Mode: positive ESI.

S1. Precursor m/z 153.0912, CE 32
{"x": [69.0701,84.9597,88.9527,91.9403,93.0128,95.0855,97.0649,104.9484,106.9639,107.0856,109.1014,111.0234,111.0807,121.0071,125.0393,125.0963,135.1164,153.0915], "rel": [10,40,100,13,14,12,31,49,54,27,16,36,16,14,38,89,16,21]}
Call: Best ion formula, uncertain: C9H13O2+. Much of the strong signal is not assigned to this ion. The spectrum may be mixed. Retention time: 9.2 min.

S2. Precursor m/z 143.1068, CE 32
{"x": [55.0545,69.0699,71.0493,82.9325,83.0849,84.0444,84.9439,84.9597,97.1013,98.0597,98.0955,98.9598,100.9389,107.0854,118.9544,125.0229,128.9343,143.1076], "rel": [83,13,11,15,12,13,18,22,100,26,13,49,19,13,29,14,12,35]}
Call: Ion C8H15O2+, likely [M+H]+ of C8H14O2; structure open. The spectrum may be mixed. Retention time: 9.2 min.
Peaks:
- 55.0545: C4H7+ loss of C4H8O2
- 69.0699: C5H9+ loss of C3H6O2
- 71.0493: C4H7O+ loss of C4H8O
- 83.0849: C6H11+ loss of C2H4O2
- 97.1013: C7H13+ loss of CH2O2
- 107.0854: C8H11+ loss of 2 H2O
- 143.1076: C8H15O2+ precursor

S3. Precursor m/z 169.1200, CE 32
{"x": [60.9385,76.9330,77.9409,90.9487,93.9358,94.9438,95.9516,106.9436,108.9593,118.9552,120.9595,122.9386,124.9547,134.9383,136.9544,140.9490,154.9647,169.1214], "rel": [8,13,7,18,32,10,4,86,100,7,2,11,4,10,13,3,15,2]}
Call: Likely inorganic or metal-containing ion. The spectrum may be mixed. Retention time: 9.2 min.

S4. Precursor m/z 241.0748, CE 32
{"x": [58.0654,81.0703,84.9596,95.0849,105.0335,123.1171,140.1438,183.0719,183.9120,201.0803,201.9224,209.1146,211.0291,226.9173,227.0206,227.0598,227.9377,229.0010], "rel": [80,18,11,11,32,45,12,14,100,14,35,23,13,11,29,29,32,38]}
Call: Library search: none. No formula scored well. Small ions: 81.0703 C6H9+, 58.0654 C3H8N+. The spectrum may be mixed. Retention time: 9.2 min.

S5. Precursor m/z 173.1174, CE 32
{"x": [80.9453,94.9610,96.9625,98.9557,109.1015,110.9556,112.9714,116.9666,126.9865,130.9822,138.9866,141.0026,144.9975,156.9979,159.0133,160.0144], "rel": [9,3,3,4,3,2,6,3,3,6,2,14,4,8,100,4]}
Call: Composition C9H17O3+; not identified further. May be an in-source fragment. Much of the strong signal is not assigned to this ion. The spectrum may be mixed. Retention time: 9.2 min.

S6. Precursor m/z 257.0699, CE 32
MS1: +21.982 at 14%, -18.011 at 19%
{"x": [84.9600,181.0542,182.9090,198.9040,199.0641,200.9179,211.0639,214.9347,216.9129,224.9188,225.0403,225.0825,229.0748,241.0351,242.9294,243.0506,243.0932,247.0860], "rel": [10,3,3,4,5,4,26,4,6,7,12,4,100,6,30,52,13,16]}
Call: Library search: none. No formula scored well. Losses from the precursor: CO to 229.0748, CH2O2 to 211.0639. Retention time: 9.3 min.

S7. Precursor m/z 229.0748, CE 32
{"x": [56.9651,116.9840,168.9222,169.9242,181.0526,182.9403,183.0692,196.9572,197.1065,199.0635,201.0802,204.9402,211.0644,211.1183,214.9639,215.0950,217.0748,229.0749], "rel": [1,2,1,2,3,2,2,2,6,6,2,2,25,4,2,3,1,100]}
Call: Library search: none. No formula scored well. Losses from the precursor: H2O to 211.0644. The spectrum may be mixed. Retention time: 9.3 min.

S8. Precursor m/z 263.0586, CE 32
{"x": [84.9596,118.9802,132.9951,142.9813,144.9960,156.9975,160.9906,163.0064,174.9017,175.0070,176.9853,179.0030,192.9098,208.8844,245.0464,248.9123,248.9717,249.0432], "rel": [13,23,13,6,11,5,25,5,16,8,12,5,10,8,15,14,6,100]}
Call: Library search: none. Formula candidates: C10H15O6S+ (score 0.47, explains 46%). The spectrum may be mixed. Retention time: 9.3 min.

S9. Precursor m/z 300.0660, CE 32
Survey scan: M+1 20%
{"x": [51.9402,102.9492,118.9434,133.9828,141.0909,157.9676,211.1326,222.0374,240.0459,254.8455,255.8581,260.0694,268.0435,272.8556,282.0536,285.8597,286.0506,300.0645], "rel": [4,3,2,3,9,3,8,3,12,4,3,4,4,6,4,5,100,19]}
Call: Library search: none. No formula scored well. Losses from the precursor: C2H4O2 to 240.0459. Small ions: 141.0909 C8H13O2+. Retention time: 9.3 min.

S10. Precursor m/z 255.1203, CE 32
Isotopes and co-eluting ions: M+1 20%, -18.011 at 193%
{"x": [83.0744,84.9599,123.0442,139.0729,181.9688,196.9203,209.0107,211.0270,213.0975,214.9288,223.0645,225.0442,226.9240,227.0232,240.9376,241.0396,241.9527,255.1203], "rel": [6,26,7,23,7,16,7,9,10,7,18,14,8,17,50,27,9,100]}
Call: Composition C11H20NaO5+; not identified further. Another ion of the same compound would help confirm this. Much of the strong signal is not assigned to this ion. Retention time: 9.3 min.

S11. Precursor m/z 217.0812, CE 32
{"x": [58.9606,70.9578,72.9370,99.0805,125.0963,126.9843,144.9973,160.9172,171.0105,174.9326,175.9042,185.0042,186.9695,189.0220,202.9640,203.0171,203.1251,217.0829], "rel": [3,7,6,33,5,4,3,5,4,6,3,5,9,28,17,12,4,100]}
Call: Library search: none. No formula scored well. The spectrum may be mixed. Retention time: 9.3 min.

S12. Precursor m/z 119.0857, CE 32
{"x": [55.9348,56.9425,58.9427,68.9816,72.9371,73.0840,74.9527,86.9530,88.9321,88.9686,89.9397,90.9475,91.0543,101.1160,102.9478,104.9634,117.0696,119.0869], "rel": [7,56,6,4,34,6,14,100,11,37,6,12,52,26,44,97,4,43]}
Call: Likely inorganic or metal-containing ion. The spectrum may be mixed. Retention time: 9.3 min.

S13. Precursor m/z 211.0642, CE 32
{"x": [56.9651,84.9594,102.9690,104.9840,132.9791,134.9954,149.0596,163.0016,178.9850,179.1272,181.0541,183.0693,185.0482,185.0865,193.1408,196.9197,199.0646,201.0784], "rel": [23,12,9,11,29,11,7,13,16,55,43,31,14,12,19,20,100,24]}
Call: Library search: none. No formula scored well. Losses from the precursor: CO to 183.0693, CH2O to 181.0541. The spectrum may be mixed. Retention time: 9.3 min.

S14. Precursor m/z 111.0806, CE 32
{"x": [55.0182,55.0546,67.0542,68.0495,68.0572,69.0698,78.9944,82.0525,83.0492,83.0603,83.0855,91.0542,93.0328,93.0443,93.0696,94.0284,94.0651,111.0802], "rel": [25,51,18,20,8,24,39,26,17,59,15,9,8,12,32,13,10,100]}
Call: Ion C7H11O+, likely [M+H]+ of C7H10O; structure open. The spectrum may be mixed. Retention time: 9.3 min.

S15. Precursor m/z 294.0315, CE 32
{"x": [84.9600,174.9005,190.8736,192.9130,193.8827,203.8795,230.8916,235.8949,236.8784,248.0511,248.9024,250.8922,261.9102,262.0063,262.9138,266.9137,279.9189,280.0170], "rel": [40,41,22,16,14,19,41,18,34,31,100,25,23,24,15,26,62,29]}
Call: Likely inorganic or metal-containing ion. The spectrum may be mixed. Retention time: 9.3 min.

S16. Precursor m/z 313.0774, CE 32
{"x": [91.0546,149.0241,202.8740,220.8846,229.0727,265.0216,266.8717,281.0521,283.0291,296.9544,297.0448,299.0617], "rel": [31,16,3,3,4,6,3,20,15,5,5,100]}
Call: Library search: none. No formula scored well. Small ions: 91.0546 C7H7+. The spectrum may be mixed. Retention time: 9.3 min.

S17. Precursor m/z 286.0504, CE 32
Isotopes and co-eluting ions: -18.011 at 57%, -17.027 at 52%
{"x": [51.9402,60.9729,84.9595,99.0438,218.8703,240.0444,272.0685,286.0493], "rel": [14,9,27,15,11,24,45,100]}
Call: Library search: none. No formula scored well. Losses from the precursor: CH2O2 to 240.0444. Small ions: 99.0438 C5H7O2+. Retention time: 9.3 min.

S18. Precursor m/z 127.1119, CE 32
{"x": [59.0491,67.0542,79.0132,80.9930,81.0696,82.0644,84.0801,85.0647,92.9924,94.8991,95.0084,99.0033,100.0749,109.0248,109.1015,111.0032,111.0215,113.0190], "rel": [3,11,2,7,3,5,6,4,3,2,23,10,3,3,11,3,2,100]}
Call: Best ion formula, uncertain: C8H15O+. Much of the strong signal is not assigned to this ion. The spectrum may be mixed. Retention time: 9.3 min.

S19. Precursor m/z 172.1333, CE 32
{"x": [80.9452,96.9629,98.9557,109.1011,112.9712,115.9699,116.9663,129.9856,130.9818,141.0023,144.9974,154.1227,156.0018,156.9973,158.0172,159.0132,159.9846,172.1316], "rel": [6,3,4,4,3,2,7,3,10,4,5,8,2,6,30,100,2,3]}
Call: Composition C9H18NO2+; not identified further. Another ion of the same compound would help confirm this. Much of the strong signal is not assigned to this ion. The spectrum may be mixed. Retention time: 9.3 min.

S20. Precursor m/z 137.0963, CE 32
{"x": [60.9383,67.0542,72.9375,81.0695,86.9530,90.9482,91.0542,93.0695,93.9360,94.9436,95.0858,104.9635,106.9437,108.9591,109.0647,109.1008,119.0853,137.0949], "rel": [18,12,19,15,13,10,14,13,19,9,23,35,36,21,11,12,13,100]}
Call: Best ion formula, uncertain: C9H13O+. The spectrum may be mixed. Retention time: 9.3 min.

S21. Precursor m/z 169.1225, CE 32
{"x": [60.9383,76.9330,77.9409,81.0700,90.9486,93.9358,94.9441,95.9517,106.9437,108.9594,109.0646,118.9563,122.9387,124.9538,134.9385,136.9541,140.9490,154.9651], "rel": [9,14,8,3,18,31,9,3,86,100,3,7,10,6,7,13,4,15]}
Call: Ion C10H17O2+, likely [M+H]+ of C10H16O2; structure open. Much of the strong signal is not assigned to this ion. The spectrum may be mixed. Retention time: 9.3 min.

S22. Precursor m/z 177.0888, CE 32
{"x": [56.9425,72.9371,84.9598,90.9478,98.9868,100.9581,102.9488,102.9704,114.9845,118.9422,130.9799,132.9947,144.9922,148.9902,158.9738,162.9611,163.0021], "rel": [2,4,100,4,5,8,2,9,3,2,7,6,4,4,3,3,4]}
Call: Composition C9H14NaO2+; not identified further. Another ion of the same compound would help confirm this. Much of the strong signal is not assigned to this ion. The spectrum may be mixed. Retention time: 9.3 min.

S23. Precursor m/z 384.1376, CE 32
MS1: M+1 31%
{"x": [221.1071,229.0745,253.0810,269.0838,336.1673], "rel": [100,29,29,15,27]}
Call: Ion C20H22N3O3S+, likely [M+H]+ of C20H21N3O3S; structure open. A better scan would help confirm this. Retention time: 9.3 min.
Candidates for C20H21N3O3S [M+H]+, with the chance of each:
- O=C(O)CCN1CCN(C2=Nc3ccccc3S(=O)c3ccccc32)CC1 (in silico), p=11%
- COC(=O)CN1CCN(C2=Nc3ccccc3[S+]([O-])c3ccccc32)CC1 (in silico), p=5%
- none of these, p=84%
Peaks:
- 221.1071: C15H13N2+
- 229.0745: C13H11NO3+•

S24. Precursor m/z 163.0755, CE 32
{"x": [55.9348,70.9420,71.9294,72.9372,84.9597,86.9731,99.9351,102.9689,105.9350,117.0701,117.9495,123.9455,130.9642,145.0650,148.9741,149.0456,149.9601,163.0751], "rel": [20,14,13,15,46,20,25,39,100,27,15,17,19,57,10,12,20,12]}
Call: Ion C10H11O2+, likely [M+H]+ of C10H10O2; structure open. Much of the strong signal is not assigned to this ion. The spectrum may be mixed. Retention time: 9.3 min.

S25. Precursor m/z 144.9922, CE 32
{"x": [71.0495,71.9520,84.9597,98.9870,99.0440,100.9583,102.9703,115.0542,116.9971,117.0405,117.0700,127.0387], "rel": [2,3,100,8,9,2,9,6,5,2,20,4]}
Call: Likely inorganic or metal-containing ion. A better scan would help confirm this. The spectrum may be mixed. Retention time: 9.3 min.

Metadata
Source: Homo sapiens
MS platform: Thermo Q Exactive HF-X Orbitrap
Study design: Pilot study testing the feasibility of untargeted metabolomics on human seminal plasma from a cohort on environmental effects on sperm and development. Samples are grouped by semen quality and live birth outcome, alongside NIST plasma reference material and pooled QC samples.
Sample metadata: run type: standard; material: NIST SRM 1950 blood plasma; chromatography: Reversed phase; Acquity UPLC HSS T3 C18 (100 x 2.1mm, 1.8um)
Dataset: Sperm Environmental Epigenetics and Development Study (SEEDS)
